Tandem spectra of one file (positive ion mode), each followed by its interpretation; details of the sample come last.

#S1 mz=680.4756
663.4517:999 <C42H64O4P+ (loss of NH3)>
664.4543:473
607.3988:358
608.3987:180
665.4619:127
551.3240:94 <C34H48O4P+>
665.5768:63
609.3967:43
-> Ion formula probably C42H67NO4P+. Another ion of the same compound would help confirm this. tR 26.0 min.

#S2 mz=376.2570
376.2563:999 <C21H34N3O3+ precursor>
302.1887:126 <C17H24N3O2+ (loss of C4H10O)>
293.1899:82
57.0674:69
292.1871:62 <C17H26NO3+ (loss of C4H8N2)>
303.1794:59
218.1211:43
-> Likely CC(C)(C)C(=O)Nc1cc(NC(=O)C(C)(C)C)cc(NC(=O)C(C)(C)C)c1 (C21H33N3O3, [M+H]+). A better scan would help confirm this. tR 25.5 min.
Chance of each structure for C21H33N3O3 [M+H]+: CC(C)(C)C(=O)Nc1cc(NC(=O)C(C)(C)C)cc(NC(=O)C(C)(C)C)c1: 0.72; none of these: 0.28

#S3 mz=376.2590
376.2611:999 <C21H34N3O3+ precursor>
302.2108:157 <C19H28NO2+ (loss of C2H6N2O)>
302.1848:136 <C17H24N3O2+ (loss of C4H10O)>
292.2023:93
209.1254:83
293.1814:67
275.1726:65 <C16H23N2O2+>
303.1934:55 <C19H27O3+ (loss of C2H7N3)>
193.8602:47
-> [M+H]+ of C21H33N3O3; best candidate, uncertain: CC(C)(C)C(=O)Nc1cc(NC(=O)C(C)(C)C)cc(NC(=O)C(C)(C)C)c1. A better scan would help confirm this. tR 25.1 min.
Chance of each structure for C21H33N3O3 [M+H]+: CC(C)(C)C(=O)Nc1cc(NC(=O)C(C)(C)C)cc(NC(=O)C(C)(C)C)c1: 0.59; none of these: 0.41

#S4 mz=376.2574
376.2596:999 <C21H34N3O3+ precursor>
292.1960:174
293.1968:74
302.1896:74 <C17H24N3O2+ (loss of C4H10O)>
201.1010:64 <C12H13N2O+>
303.1848:53
209.1319:46
-> Likely formula C21H33N3O3 ([M+H]+, ion C21H34N3O3+). A better scan would help confirm this. tR 26.9 min.
Chance of each structure for C21H33N3O3 [M+H]+: CC(C)(C)C(=O)Nc1cc(NC(=O)C(C)(C)C)cc(NC(=O)C(C)(C)C)c1: 0.33; N-[3,5-bis(2-methylbutanoylamino)phenyl]-2-methylbutanamide, CCC(C)C(=O)Nc1cc(NC(=O)C(C)CC)cc(NC(=O)C(C)CC)c1: 0.05; CC(C)(C)C(=O)Nc1ccc(NC(=O)C(C)(C)C)c(NC(=O)C(C)(C)C)c1: 0.03; N-[3,5-bis(3-methylbutanoylamino)phenyl]-3-methylbutanamide, CC(C)CC(=O)Nc1cc(NC(=O)CC(C)C)cc(NC(=O)CC(C)C)c1: 0.03; none of these: 0.56

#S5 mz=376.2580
376.2565:999 <C21H34N3O3+ precursor>
302.1864:161 <C17H24N3O2+ (loss of C4H10O)>
293.1776:88
303.1875:82
292.1942:81
209.1295:57 <C11H17N2O2+>
191.1175:54 <C11H15N2O+>
-> [M+H]+ of C21H33N3O3; best candidate, uncertain: CC(C)(C)C(=O)Nc1cc(NC(=O)C(C)(C)C)cc(NC(=O)C(C)(C)C)c1. Likely class: Benzene and substituted derivatives. A better scan would help confirm this. tR 25.1 min.
Chance of each structure for C21H33N3O3 [M+H]+: CC(C)(C)C(=O)Nc1cc(NC(=O)C(C)(C)C)cc(NC(=O)C(C)(C)C)c1: 0.66; none of these: 0.34

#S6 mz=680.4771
663.4517:999 <C42H64O4P+ (loss of NH3)>
664.4558:422
607.3942:305 <C38H56O4P+ (loss of C4H11N)>
608.4017:98
551.3317:92 <C34H48O4P+>
665.4518:87
552.3427:51
-> Ion formula probably C42H67NO4P+. Another ion of the same compound would help confirm this. tR 26.1 min.

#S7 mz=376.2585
376.2585:999 <C21H34N3O3+ precursor>
293.1859:131 <C16H25N2O3+ (loss of C5H9N)>
209.1355:113
302.1960:86
294.1925:55
-> [M+H]+ of C21H33N3O3; best candidate, uncertain: CC(C)(C)C(=O)Nc1cc(NC(=O)C(C)(C)C)cc(NC(=O)C(C)(C)C)c1. Likely class: Benzene and substituted derivatives. A better scan would help confirm this. tR 25.1 min.
Chance of each structure for C21H33N3O3 [M+H]+: CC(C)(C)C(=O)Nc1cc(NC(=O)C(C)(C)C)cc(NC(=O)C(C)(C)C)c1: 0.64; none of these: 0.36

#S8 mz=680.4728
663.4517:999 <C42H64O4P+ (loss of NH3)>
664.4580:447
607.4039:263
608.3696:147
608.4261:106 <C38H59NO3P+ (loss of C4H8O)>
665.4685:85
607.4978:68
665.5710:53
612.7542:51
239.0827:48
-> [M+NH4]+ of C42H63O4P; best candidate, uncertain: Tris(2,4-di-tert-butylphenyl)phosphate, CC(C)(C)c1ccc(OP(=O)(Oc2ccc(C(C)(C)C)cc2C(C)(C)C)Oc2ccc(C(C)(C)C)cc2C(C)(C)C)c(C(C)(C)C)c1. A better scan would help confirm this. tR 26.0 min.
Chance of each structure for C42H63O4P [M+NH4]+: Tris(2,4-di-tert-butylphenyl)phosphate, CC(C)(C)c1ccc(OP(=O)(Oc2ccc(C(C)(C)C)cc2C(C)(C)C)Oc2ccc(C(C)(C)C)cc2C(C)(C)C)c(C(C)(C)C)c1: 0.58; none of these: 0.42

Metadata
Source: Eremophila rhegos
MS platform: micrOTOF-Q II
Phylogenetic clade: h10
Material: leaf extract
Setting: eremean
Project: Plant tribe Myoporeae: 291 species and subspecies
